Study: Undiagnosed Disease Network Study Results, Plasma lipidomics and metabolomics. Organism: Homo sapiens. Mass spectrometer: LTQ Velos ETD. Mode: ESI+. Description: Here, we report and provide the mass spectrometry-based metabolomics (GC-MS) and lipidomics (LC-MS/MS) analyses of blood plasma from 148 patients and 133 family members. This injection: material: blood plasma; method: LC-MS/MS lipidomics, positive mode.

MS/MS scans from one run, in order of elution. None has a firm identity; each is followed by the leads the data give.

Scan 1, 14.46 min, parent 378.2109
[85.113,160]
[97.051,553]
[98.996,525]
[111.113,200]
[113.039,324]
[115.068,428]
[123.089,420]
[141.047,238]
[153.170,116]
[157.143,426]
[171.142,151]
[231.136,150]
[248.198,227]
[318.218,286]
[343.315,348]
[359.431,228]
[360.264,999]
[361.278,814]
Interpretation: Low-mass fragments fit 97.051 C3H5N4+.

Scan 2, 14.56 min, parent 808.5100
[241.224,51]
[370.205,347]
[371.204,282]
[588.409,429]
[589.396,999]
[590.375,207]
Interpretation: Ion formula probably C48H69N3NaO6+. What was isolated is the M+2 isotope of that ion. Confidence 0.55.

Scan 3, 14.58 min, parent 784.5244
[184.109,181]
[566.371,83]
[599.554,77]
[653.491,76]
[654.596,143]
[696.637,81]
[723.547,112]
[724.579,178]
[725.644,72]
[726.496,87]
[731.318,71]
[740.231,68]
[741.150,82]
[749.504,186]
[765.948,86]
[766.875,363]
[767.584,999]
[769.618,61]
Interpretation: Ion formula probably C46H75NO7P+. A better scan would help confirm this. Much of the strong signal is not assigned to this ion.
